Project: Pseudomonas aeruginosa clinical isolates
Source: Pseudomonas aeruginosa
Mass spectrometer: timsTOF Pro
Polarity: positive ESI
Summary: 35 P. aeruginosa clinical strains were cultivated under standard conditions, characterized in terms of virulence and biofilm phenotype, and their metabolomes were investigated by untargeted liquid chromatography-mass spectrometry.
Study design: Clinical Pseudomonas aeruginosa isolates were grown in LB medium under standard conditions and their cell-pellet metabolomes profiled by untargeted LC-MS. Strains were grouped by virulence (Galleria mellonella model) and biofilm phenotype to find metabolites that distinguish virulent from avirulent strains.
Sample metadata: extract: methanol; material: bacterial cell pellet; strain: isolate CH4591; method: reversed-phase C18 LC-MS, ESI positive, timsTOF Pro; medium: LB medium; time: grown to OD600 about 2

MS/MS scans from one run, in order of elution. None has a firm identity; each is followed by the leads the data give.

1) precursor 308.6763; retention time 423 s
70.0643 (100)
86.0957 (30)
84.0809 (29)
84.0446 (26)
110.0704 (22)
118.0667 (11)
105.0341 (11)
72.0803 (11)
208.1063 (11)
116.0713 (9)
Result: Small ions: 84.0809 C5H10N+, 84.0446 C4H6NO+, 72.0803 C4H10N+.

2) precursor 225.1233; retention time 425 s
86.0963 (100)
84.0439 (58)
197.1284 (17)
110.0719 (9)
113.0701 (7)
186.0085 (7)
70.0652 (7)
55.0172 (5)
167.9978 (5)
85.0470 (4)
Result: Likely formula C11H16N2O3 ([M+H]+, ion C11H17N2O3+). A better scan would help confirm this. Confidence 0.76.
Fragment ions: 197.1284: C10H17N2O2+; 113.0701: C5H9N2O+; 86.0963: C5H12N+; 84.0439: C4H6NO+; 70.0652: C4H8N+; 55.0172: C3H3O+

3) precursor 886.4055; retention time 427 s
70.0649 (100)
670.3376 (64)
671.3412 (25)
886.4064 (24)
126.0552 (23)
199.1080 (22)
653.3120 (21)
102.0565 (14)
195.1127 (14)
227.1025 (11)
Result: Small ions: 126.0552 C6H8NO2+, 70.0649 C4H8N+.

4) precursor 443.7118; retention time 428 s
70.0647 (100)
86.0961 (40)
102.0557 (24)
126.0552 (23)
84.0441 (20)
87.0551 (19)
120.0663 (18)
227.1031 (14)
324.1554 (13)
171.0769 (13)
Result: Small ions: 171.0769 C7H11N2O3+, 126.0552 C6H8NO2+, 120.0663 C4H10NO3+, 102.0557 C4H8NO2+, 87.0551 C3H7N2O+, 86.0961 C5H12N+, 84.0441 C4H6NO+, 70.0647 C4H8N+.

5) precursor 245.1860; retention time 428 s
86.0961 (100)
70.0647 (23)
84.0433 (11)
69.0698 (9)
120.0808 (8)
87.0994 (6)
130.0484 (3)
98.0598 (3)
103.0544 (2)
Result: Tentatively H-Leu-Ile-OH, CCC(C)C(NC(=O)C(N)CC(C)C)C(=O)O or a related isomer (C12H24N2O3, [M+H]+). Class: Carboxylic acids and derivatives. Confidence 0.56.
Fragment ions: 120.0808: C8H10N+; 86.0961: C5H12N+; 70.0647: C4H8N+; 69.0698: C5H9+

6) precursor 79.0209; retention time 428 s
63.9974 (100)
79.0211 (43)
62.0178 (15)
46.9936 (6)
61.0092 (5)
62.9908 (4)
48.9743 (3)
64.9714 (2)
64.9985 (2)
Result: Likely Dimethyl sulfoxide, C[S+](C)[O-] (C2H6OS, [M+H]+). Confidence 0.78.
Fragment ions: 79.0211: precursor; 62.9908: CH3OS+
Chance of each structure for C2H6OS [M+H]+: Dimethyl sulfoxide, C[S+](C)[O-] (78%); something else (22%)

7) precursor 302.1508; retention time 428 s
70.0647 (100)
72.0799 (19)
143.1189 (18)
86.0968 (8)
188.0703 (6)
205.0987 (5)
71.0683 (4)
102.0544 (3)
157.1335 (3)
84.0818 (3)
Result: Tentatively prolyltryptophan, O=C(O)C(Cc1c[nH]c2ccccc12)NC(=O)C1CCCN1 or a related isomer (C16H19N3O3, [M+H]+). A better scan would help confirm this. Confidence 0.57.
Fragment ions: 188.0703: C11H10NO2+; 143.1189: C7H15N2O+; 86.0968: C5H12N+; 72.0799: C4H10N+; 70.0647: C4H8N+
Chance of each structure for C16H19N3O3 [M+H]+: prolyltryptophan, O=C(O)C(Cc1c[nH]c2ccccc12)NC(=O)C1CCCN1 (57%); something else (43%)

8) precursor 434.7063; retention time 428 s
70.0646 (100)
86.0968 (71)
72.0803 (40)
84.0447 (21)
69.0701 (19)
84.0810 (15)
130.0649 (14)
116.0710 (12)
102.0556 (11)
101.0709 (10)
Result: Small ions: 130.0649 C9H8N+, 116.0710 C5H10NO2+, 102.0556 C4H8NO2+, 101.0709 C4H9N2O+, 86.0968 C5H12N+, 84.0810 C5H10N+, 84.0447 C4H6NO+, 72.0803 C4H10N+, 70.0646 C4H8N+, 69.0701 C5H9+.
